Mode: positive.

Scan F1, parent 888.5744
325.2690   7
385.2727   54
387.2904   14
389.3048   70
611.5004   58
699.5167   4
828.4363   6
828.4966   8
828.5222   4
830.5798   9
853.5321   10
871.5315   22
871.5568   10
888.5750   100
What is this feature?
Tentative composition C50H83NO10P+. RT = 297 s.
Annotated peaks: m/z 888.5750 precursor; m/z 853.5321 C50H78O9P+ (loss of H2O + NH3); m/z 828.4966 C47H73O10P+•; m/z 389.3048 C25H41O3+; m/z 387.2904 C25H39O3+

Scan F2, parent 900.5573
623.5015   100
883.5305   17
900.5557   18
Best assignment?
Likely formula C47H79O13P ([M+NH4]+, ion C47H83NO13P+). (p = 0.90). RT = 299 s.
Annotated peaks: m/z 900.5557 precursor; m/z 883.5305 C47H80O13P+ (loss of NH3)

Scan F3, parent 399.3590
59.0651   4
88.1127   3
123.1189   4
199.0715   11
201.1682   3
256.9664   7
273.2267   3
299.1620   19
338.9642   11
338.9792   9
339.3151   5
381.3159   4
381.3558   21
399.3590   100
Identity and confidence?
Tentative composition C23H47N2O3+. This scan alone may not settle the call. RT = 300 s

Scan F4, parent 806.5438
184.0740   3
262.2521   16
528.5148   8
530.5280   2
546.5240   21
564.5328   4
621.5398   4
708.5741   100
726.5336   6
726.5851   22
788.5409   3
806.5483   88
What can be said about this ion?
A weak lead: SHexCer 36:2;O2, C42H79NO11S, [M+H]+. (p = 0.53). RT = 301 s.
Annotated peaks: m/z 806.5483 precursor; m/z 726.5851 C42H80NO8+ (loss of SO3); m/z 726.5336 C41H76NO7S+ (loss of CH4O4); m/z 708.5741 C42H78NO7+ (loss of H2O4S); m/z 546.5240 C36H68NO2+; m/z 262.2521 C18H32N+

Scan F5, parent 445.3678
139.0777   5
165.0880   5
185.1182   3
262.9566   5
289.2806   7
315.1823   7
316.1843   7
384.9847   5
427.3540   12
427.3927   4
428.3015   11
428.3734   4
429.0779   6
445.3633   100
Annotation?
Unassigned. RT = 303 s

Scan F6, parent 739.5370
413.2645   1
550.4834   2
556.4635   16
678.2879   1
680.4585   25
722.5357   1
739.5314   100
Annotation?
Likely formula C39H77N2O7P ([M+Na]+, ion C39H77N2NaO7P+). (p = 0.98). RT = 304 s.
Annotated peaks: m/z 739.5314 precursor; m/z 680.4585 C36H68NNaO7P+ (loss of C3H9N)

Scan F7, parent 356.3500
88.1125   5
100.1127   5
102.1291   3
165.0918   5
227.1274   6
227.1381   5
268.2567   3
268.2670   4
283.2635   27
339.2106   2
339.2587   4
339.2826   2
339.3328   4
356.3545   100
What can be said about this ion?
Probably FA 22:1, C22H42O2, as [M+NH4]+. This scan alone may not settle the call. (p = 0.75). RT = 307 s.
Annotated peaks: m/z 356.3545 precursor; m/z 283.2635 C18H35O2+ (loss of C4H11N)

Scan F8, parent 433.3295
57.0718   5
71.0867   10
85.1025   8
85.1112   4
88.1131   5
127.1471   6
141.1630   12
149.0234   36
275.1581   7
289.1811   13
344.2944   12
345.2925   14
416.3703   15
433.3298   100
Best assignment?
The ion is C27H45O4+. This scan alone may not settle the call. RT = 308 s

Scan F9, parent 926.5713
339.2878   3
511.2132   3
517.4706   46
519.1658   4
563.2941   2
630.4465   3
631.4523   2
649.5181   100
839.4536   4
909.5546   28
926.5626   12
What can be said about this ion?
Tentative composition C49H85NO13P+. Likely class: Glycerophospholipids. This scan alone may not settle the call. (p = 0.85). RT = 309 s

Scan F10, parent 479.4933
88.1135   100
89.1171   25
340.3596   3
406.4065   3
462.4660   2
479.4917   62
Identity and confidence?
The ion is C31H63N2O+. This scan alone may not settle the call. RT = 311 s

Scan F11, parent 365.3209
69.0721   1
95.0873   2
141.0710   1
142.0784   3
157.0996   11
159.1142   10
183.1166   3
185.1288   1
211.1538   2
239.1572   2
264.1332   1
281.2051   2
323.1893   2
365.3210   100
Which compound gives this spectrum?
Tentative composition C27H41+. This scan alone may not settle the call. RT = 313 s

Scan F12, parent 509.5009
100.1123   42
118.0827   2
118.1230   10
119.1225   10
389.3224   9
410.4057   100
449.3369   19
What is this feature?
Fragments with one fitting formula: 118.1230 C6H16NO+, 100.1123 C6H14N+. RT = 313 s

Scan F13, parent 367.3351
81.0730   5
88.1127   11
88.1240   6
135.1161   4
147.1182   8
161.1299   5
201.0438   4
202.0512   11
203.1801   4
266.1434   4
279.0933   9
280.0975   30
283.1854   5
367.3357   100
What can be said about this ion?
Tentative composition C27H43+. This scan alone may not settle the call. RT = 315 s

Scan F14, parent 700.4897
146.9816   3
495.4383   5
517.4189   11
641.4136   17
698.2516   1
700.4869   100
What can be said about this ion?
A weak lead: PC 28:0, C36H72NO8P, [M+Na]+. (p = 0.65). RT = 318 s.
Annotated peaks: m/z 700.4869 precursor; m/z 641.4136 C33H63NaO8P+ (loss of C3H9N); m/z 146.9816 C2H5NaO4P+

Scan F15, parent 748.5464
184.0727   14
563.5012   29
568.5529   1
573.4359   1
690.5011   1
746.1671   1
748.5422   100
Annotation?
A weak lead: PS O-34:1, C40H78NO9P, [M+H]+. This scan alone may not settle the call. (p = 0.69). RT = 325 s.
Annotated peaks: m/z 748.5422 precursor; m/z 563.5012 C36H67O4+; m/z 184.0727 C5H15NO4P+

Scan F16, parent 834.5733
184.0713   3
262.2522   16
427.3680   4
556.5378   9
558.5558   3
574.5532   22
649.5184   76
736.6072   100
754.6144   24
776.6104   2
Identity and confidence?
Probably SHexCer 38:2;O2, C44H83NO11S, as [M+H]+. (p = 0.75). RT = 335 s.
Annotated peaks: m/z 754.6144 C44H84NO8+ (loss of SO3); m/z 736.6072 C44H82NO7+ (loss of H2O4S); m/z 574.5532 C38H72NO2+; m/z 262.2522 C18H32N+

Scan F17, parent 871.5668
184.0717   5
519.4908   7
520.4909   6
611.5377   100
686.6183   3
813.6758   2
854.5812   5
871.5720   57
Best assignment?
Likely formula C47H83O12P ([M+H]+, ion C47H84O12P+). (p = 0.81). RT = 335 s.
Annotated peaks: m/z 871.5720 precursor; m/z 611.5377 C41H71O3+

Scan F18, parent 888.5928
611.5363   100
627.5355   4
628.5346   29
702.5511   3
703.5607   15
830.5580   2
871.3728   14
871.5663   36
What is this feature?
Likely formula C47H83O12P ([M+NH4]+, ion C47H87NO12P+). (p = 0.80). RT = 336 s.
Annotated peaks: m/z 871.5663 C47H84O12P+ (loss of NH3); m/z 703.5607 C40H80O7P+; m/z 627.5355 C41H71O4+; m/z 611.5363 C41H71O3+

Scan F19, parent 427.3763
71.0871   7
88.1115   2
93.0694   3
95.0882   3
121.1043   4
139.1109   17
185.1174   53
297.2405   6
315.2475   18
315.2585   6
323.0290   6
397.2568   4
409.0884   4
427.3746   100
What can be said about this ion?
Likely formula C26H50O4 ([M+H]+, ion C26H51O4+). This scan alone may not settle the call. (p = 0.93). RT = 336 s.
Possible structures for C26H50O4 [M+H]+ (probability): Dioctyl sebacate, CCCCCCCCOC(=O)CCCCCCCCC(=O)OCCCCCCCC (0.30); bis (2ethylhexyl) sebacate, CCCCC(CC)COC(=O)CCCCCCCCC(=O)OCC(CC)CCCC (0.13); bis(6-methylheptyl) decanedioate, CC(C)CCCCCOC(=O)CCCCCCCCC(=O)OCCCCCC(C)C (0.04); something else (0.53)
Annotated peaks: m/z 427.3746 precursor; m/z 297.2405 C18H33O3+; m/z 185.1174 C10H17O3+; m/z 139.1109 C9H15O+; m/z 93.0694 C7H9+

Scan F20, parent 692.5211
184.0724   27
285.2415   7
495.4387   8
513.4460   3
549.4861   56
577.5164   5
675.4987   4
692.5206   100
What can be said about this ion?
Tentative composition C37H75NO8P+. (p = 0.65). RT = 337 s.
Possible structures for C37H71O8P [M+NH4]+ (probability): CCCCCCCCC=CCCCCCCCC(=O)OC(COC(=O)CCCCCCCCCCCCC)COP(=O)(O)OCC (0.24); something else (0.76)
Annotated peaks: m/z 692.5206 precursor; m/z 675.4987 C37H72O8P+ (loss of NH3); m/z 549.4861 C35H65O4+; m/z 495.4387 C31H59O4+; m/z 285.2415 C17H33O3+; m/z 184.0724 C5H15NO4P+

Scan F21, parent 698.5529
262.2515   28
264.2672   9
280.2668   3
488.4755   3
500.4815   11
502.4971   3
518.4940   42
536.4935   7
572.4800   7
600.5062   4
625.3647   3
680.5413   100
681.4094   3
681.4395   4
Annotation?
A weak lead: HexCer 34:2;O2, C40H75NO8, [M+H]+. (p = 0.52). RT = 337 s.
Annotated peaks: m/z 680.5413 C40H74NO7+ (loss of H2O); m/z 518.4940 C34H64NO2+; m/z 500.4815 C34H62NO+; m/z 264.2672 C18H34N+; m/z 262.2515 C18H32N+

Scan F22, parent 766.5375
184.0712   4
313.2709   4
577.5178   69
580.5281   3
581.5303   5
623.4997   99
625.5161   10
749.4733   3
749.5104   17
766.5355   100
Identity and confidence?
Tentative composition C43H77NO8P+. (p = 0.65). RT = 337 s.
Annotated peaks: m/z 766.5355 precursor; m/z 749.5104 C43H74O8P+ (loss of NH3); m/z 581.5303 C40H69O2+; m/z 577.5178 C37H69O4+

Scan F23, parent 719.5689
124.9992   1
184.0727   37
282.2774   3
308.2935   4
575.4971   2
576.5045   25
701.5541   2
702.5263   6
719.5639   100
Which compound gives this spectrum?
Tentative composition C39H80N2O7P+. (p = 0.65). RT = 339 s.
Annotated peaks: m/z 719.5639 precursor; m/z 701.5541 C39H78N2O6P+ (loss of H2O); m/z 308.2935 C20H38NO+; m/z 282.2774 C18H36NO+; m/z 184.0727 C5H15NO4P+

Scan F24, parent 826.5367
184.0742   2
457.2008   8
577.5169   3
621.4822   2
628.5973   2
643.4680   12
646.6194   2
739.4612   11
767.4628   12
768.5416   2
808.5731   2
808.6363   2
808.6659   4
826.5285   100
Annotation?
Likely formula C46H78NO8P ([M+Na]+, ion C46H78NNaO8P+). This scan alone may not settle the call. (p = 0.88). RT = 340 s.
Annotated peaks: m/z 826.5285 precursor; m/z 767.4628 C43H69NaO8P+ (loss of C3H9N); m/z 457.2008 C22H34O8P+

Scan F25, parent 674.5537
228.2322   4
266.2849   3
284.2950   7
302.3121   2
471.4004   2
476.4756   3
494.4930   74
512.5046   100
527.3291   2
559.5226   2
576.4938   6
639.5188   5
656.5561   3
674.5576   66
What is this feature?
Probably HexCer 32:0;O2, C38H75NO8, as [M+H]+. (p = 0.72). RT = 342 s.
Annotated peaks: m/z 674.5576 precursor; m/z 639.5188 C38H71O7+ (loss of H2O + NH3); m/z 512.5046 C32H66NO3+; m/z 494.4930 C32H64NO2+; m/z 284.2950 C18H38NO+

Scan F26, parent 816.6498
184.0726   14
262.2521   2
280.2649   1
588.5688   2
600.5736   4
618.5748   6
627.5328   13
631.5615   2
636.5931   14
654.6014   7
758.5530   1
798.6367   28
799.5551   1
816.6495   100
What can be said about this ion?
Precursor loses H2O to 798.6367, C6H10O5 to 654.6014. RT = 342 s

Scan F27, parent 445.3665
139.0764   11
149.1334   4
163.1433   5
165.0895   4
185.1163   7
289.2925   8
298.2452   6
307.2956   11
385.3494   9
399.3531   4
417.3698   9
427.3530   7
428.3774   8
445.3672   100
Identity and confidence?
The ion is C29H49O3+. This scan alone may not settle the call. RT = 347 s

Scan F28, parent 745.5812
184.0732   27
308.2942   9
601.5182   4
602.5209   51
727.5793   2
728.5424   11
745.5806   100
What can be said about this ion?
Tentative composition C41H82N2O7P+. RT = 348 s

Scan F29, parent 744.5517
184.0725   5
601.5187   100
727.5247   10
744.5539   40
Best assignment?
Tentative composition C41H79NO8P+. (p = 0.78). RT = 350 s.
Annotated peaks: m/z 744.5539 precursor; m/z 727.5247 C41H76O8P+ (loss of NH3); m/z 601.5187 C39H69O4+; m/z 184.0725 C5H15NO4P+

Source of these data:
Organism: Mus musculus
Material: sciatic nerve
Genotype: db/m
Enos background: +/+
Health: control
Data set: Metabolomics Workbench ST000672 - GNPS - Diabetic Microvascular Plasma/Tissue Comparison (part II)
Repository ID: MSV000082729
